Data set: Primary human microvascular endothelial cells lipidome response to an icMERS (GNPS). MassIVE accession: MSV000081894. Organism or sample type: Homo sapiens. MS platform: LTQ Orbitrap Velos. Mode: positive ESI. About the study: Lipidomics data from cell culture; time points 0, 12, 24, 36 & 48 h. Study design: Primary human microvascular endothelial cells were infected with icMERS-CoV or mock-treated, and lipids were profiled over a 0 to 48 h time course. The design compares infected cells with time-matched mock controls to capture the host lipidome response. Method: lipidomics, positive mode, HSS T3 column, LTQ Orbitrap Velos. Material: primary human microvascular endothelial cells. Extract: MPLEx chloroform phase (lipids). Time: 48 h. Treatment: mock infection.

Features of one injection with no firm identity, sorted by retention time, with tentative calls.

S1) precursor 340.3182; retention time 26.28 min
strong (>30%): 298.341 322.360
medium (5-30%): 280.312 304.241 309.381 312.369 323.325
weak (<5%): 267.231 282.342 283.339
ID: Best ion formula, uncertain: C21H42NO2+. A better scan would help confirm this.

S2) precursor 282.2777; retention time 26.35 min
strong (>30%): 282.278 [precursor]
medium (5-30%): 95.085 [C7H11+ (loss of C11H25NO)] 97.101 [C7H13+ (loss of C11H23NO)] 111.116 [C8H15+ (loss of C10H21NO)] 114.091 [C6H12NO+ (loss of C12H24)] 128.107 [C7H14NO+ (loss of C11H22)] 135.116 [C10H15+ (loss of C8H21NO)] 149.132 [C11H17+ (loss of C7H19NO)] 247.241 [C18H31+ (loss of H2O + NH3)] 265.252 [C18H33O+ (loss of NH3)]
ID: Tentatively the lipid FA 18:1 amide (C18H35NO, [M+H]+). Confidence 0.53.

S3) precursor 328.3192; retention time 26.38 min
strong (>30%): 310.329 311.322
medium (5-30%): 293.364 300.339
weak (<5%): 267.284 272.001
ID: Best ion formula, uncertain: C20H42NO2+. Some main peaks are unassigned, so the spectrum may be mixed.

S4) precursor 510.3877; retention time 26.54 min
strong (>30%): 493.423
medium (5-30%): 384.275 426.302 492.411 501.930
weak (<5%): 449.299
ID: The ion is C26H57NO6P+. A better scan would help confirm this. Some main peaks are unassigned, so the spectrum may be mixed.

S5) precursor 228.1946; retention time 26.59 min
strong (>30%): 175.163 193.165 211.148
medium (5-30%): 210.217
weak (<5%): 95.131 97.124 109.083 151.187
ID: The ion is C13H26NO2+. A better scan would help confirm this. Some main peaks are unassigned, so the spectrum may be mixed.

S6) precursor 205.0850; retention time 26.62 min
strong (>30%): 135.080 [C9H11O+ (loss of C3H2O2)] 205.088
medium (5-30%): 121.101 [C9H13+ (loss of C3O3)] 135.116 149.059 [C9H9O2+ (loss of C3H4O)] 149.095 [C10H13O+ (loss of C2O2)] 149.132 163.111 177.090 [C11H13O2+ (loss of CO)] 177.127
ID: Best ion formula, uncertain: C12H13O3+. Confidence 0.71.

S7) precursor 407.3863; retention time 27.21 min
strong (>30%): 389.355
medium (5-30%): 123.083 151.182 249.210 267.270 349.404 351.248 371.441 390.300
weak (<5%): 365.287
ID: Best ion formula, uncertain: C27H51O2+. A better scan would help confirm this. Some main peaks are unassigned, so the spectrum may be mixed.

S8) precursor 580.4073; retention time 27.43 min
strong (>30%): 496.352 [C30H46N3O3+ (loss of C5H8O)]
medium (5-30%): 440.289 [C26H38N3O3+ (loss of C9H16O)] 580.409 [precursor]
weak (<5%): 412.294 524.346
ID: Best ion formula, uncertain: C35H54N3O4+. Confidence 0.64.
